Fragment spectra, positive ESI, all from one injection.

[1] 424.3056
353.2466: 1000 [C24H33O2+]; 389.2655: 538; 371.2599: 458 [C24H35O3+]; 335.2370: 344 [C24H31O+];
245.1514: 229; 354.2480: 188; 372.2605: 186; 271.1659: 161;
175.1128: 153 [C12H15O+]; 297.1853: 128; 336.2466: 128; 210.1371: 113;
180.1029: 109 [C10H14NO2+]; 390.2748: 109; 334.0952: 95; 373.2685: 93;
252.1973: 85 [C15H26NO2+]; 276.1958: 85 [C17H26NO2+]; 417.2560: 85; 131.0878: 80;
235.1448: 78; 408.2882: 78
Result: Likely 7-Ketodeoxycholic acid, CC(CCC(=O)O)C1CCC2C3C(=O)CC4CC(O)CCC4(C)C3CC(O)C12C or a close isomer (C24H38O5, [M+NH4]+). Likely class: Steroids and steroid derivatives. Estimated probability 0.79. Eluted at 4.2 min.
Chance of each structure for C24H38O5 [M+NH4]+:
- 7-Ketodeoxycholic acid, CC(CCC(=O)O)C1CCC2C3C(=O)CC4CC(O)CCC4(C)C3CC(O)C12C (0.44)
- other (0.56)

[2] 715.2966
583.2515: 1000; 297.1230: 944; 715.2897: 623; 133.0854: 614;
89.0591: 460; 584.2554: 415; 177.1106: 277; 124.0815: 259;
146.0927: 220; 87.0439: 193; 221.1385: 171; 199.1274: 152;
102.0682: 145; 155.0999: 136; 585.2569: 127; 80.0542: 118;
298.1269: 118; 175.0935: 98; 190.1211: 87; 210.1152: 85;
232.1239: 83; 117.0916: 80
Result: Mass differences fit C5H8O4 to 583.2515. Low-mass fragments fit 89.0591 C4H9O2+, 87.0439 C4H7O2+. Commonly read as 89.0591 (polyethylene glycol unit), though other structures fit. Eluted at 4.3 min.

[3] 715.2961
583.2538: 1000; 715.2933: 636 [C38H43N4O10+ precursor]; 297.1241: 628 [C17H17N2O3+]; 584.2599: 307;
133.0864: 262; 177.1113: 133; 585.2573: 114; 298.1225: 93;
80.0545: 71; 210.1155: 62; 124.0815: 52; 299.1404: 51 [C17H19N2O3+];
89.0592: 49; 239.1170: 42; 146.0953: 39; 435.1897: 39;
102.0703: 39; 166.0921: 37; 243.1554: 37; 238.1084: 36;
87.0464: 35; 583.1509: 34
Result: Likely formula C38H42N4O10 ([M+H]+, ion C38H43N4O10+). Likely class: Tetrapyrroles and derivatives. This scan alone may not settle the call. Estimated probability 0.81. Eluted at 4.3 min.

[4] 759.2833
759.2856: 1000 [C39H43N4O12+ precursor]; 583.2530: 722; 297.1245: 706 [C17H17N2O3+]; 89.0602: 165 [C4H9O2+];
177.1143: 155; 133.0889: 150; 166.0900: 137; 741.2747: 133 [C39H41N4O11+];
299.1425: 120; 523.2354: 115; 584.2552: 111; 585.2634: 104;
298.1264: 98; 339.1329: 96; 168.1055: 95; 221.1402: 92;
452.2281: 86; 238.1069: 85; 474.1595: 79; 102.0676: 78 [C3H8N3O+];
253.1314: 77; 209.1073: 72 [C14H13N2+]
Result: Likely formula C39H42N4O12 ([M+H]+, ion C39H43N4O12+). This scan alone may not settle the call. Estimated probability 0.71. Eluted at 4.3 min.

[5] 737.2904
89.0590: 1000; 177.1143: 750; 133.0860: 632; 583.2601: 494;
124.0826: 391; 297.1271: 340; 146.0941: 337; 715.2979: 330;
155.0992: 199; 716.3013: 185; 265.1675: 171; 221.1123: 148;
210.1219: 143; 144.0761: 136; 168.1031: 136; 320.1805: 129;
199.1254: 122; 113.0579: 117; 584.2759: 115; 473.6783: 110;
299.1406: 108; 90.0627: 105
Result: Low-mass fragments fit 144.0761 C5H10N3O2+, 89.0590 C4H9O2+. Commonly read as 89.0590 (polyethylene glycol unit), though other structures fit. Eluted at 4.3 min.

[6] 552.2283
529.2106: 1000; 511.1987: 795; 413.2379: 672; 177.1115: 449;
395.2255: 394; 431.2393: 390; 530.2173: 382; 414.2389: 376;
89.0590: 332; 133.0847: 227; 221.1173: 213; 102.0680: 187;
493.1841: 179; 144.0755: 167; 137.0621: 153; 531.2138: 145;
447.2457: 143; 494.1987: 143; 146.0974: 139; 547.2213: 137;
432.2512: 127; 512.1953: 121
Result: Low-mass fragments fit 146.0974 C10H12N+, 89.0590 C4H9O2+. Commonly read as 89.0590 (polyethylene glycol unit), though other structures fit. Eluted at 4.3 min.

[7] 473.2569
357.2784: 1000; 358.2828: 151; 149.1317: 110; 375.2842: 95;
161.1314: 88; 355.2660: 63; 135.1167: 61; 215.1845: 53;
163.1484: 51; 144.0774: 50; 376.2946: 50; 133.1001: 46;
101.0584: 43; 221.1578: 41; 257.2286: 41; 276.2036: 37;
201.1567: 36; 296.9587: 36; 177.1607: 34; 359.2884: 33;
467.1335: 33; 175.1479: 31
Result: Ion formula C24H41O7S+; adduct and structure open. This scan alone may not settle the call. Much of the strong signal is not assigned to this ion. Eluted at 4.3 min.

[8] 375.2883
357.2806: 1000 [C24H37O2+]; 147.1180: 203 [C11H15+]; 358.2787: 164; 121.1020: 154 [C9H13+];
95.0860: 150 [C7H11+]; 163.1473: 132 [C12H19+]; 135.1219: 112; 175.1554: 103;
131.0857: 67 [C10H11+]; 137.1339: 67 [C10H17+]; 171.1179: 63 [C13H15+]; 175.1064: 63;
191.1833: 63; 233.1486: 63; 255.2144: 63; 195.1430: 61;
159.1203: 59; 354.7524: 57; 175.1282: 55; 101.0604: 53 [C5H9O2+];
211.1468: 53; 151.1467: 51
Result: Tentative composition C24H39O3+. Estimated probability 0.84. Eluted at 4.4 min.

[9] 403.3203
385.3084: 1000 [C26H41O2+]; 403.3225: 846 [C26H43O3+ precursor]; 386.3082: 463; 367.2945: 256;
239.1822: 222; 129.0911: 179 [C7H13O2+]; 147.1178: 144 [C11H15+]; 171.1147: 142;
119.0866: 140 [C9H11+]; 121.1001: 134 [C9H13+]; 199.1520: 134; 253.1969: 130;
201.1651: 127 [C15H21+]; 213.1633: 117 [C16H21+]; 133.1010: 108 [C10H13+]; 135.1189: 96 [C10H15+];
157.1000: 86; 255.2133: 86 [C19H27+]; 323.2696: 86; 107.0870: 85 [C8H11+];
254.2030: 85; 145.0994: 83
Result: Tentatively CC(CCC(O)CCO)C1CCC2C3C(O)CC4CC(O)CCC4(C)C3CC(O)C12C or a related isomer (C26H46O5, [M+H-2H2O]+). Likely class: Steroids and steroid derivatives. Estimated probability 0.63. Eluted at 4.4 min.

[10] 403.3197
385.3094: 1000 [C26H41O2+]; 403.3194: 368 [C26H43O3+ precursor]; 386.3126: 308; 367.3002: 146 [C26H39O+];
129.0916: 105 [C7H13O2+]; 253.1958: 74; 349.2894: 71 [C26H37+]; 255.2107: 70 [C19H27+];
145.0987: 66; 161.1310: 64; 213.1662: 63 [C16H21+]; 157.1014: 59 [C12H13+];
387.3154: 55; 187.1490: 47 [C14H19+]; 199.1451: 46; 119.0847: 45 [C9H11+];
135.1179: 45 [C10H15+]; 159.1151: 45; 239.1784: 44; 385.2538: 43;
143.0840: 41; 173.1308: 39
Result: Tentatively CC(CCC(O)CCO)C1CCC2C3C(O)CC4CC(O)CCC4(C)C3CC(O)C12C or a related isomer (C26H46O5, [M+H-2H2O]+). Likely class: Steroids and steroid derivatives. Estimated probability 0.65. Eluted at 4.4 min.

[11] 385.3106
385.3100: 1000 [C26H41O2+ precursor]; 367.2937: 147; 253.1955: 119 [C19H25+]; 349.2896: 113 [C26H37+];
161.1339: 101 [C12H17+]; 199.1490: 101 [C15H19+]; 281.2236: 94; 189.1634: 90 [C14H21+];
227.1785: 90 [C17H23+]; 323.2747: 89 [C24H35+]; 135.1160: 88 [C10H15+]; 241.1995: 82;
215.1765: 81; 225.1650: 80 [C17H21+]; 119.0848: 75 [C9H11+]; 213.1666: 65 [C16H21+];
283.2353: 65; 201.1623: 63; 187.1515: 62; 97.0683: 60;
113.0987: 60; 295.2542: 60
Result: Ion formula C26H41O2+; adduct and structure open. Likely class: Steroids and steroid derivatives. This scan alone may not settle the call. Estimated probability 0.91. Eluted at 4.4 min.

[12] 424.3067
371.2579: 1000 [C24H35O3+]; 353.2534: 256; 371.1869: 136; 424.3009: 127;
119.0872: 118 [C9H11+]; 372.2579: 107 [C23H34NO3+]; 328.1509: 105; 354.2437: 92 [C23H32NO2+];
102.0619: 88; 187.1096: 83; 227.1890: 81; 231.1642: 81;
197.1383: 77; 339.2348: 74 [C23H31O2+]; 156.9856: 70; 304.1712: 70;
385.3019: 70; 389.2638: 70; 317.1458: 66; 422.2971: 63;
180.1052: 61; 213.1596: 61
Result: Tentative composition C24H42NO5+. Likely class: Steroids and steroid derivatives. Estimated probability 0.84. Eluted at 4.5 min.
Chance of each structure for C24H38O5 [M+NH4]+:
- 3-alpha-7-beta-12-keto, CC(CCC(=O)O)C1CCC2C3C(O)CC4CC(O)CCC4(C)C3CC(=O)C12C (0.11)
- 7-Ketodeoxycholic acid, CC(CCC(=O)O)C1CCC2C3C(=O)CC4CC(O)CCC4(C)C3CC(O)C12C (0.08)
- other (0.81)

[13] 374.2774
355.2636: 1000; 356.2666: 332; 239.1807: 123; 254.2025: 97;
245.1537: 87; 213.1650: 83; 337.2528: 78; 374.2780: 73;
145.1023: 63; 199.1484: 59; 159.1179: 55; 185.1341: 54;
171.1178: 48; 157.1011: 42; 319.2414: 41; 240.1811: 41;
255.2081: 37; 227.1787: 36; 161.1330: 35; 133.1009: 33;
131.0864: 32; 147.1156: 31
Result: Low-mass fragments fit 159.1179 C12H15+, 145.1023 C11H13+. Eluted at 4.6 min.

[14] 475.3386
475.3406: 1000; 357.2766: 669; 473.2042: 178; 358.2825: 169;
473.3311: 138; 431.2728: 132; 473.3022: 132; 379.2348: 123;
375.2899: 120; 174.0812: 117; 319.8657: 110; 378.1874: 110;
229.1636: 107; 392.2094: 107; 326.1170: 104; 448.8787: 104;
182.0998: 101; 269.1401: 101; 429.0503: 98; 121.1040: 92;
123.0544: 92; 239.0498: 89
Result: Tentative composition C29H47O5+. This scan alone may not settle the call. Eluted at 4.6 min.

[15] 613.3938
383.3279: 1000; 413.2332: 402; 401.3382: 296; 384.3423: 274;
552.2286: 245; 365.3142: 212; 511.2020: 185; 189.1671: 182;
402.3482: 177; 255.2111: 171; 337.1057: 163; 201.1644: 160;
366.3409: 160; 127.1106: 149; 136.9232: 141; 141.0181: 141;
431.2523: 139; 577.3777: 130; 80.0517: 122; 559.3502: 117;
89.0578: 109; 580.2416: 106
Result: Ion formula C33H57O10+; adduct and structure open. This scan alone may not settle the call. Eluted at 4.6 min.

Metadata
Organism or sample type: Homo sapiens
Acquired on: impact
Run details: extract: ethanol-water (9:1); material: feces; method: C18 reverse phase, ESI positive, Maxis Impact HD; clinical group: healthy; time: day 0
Title: Malawi Legume Study
Keywords: Stool, metabolomics
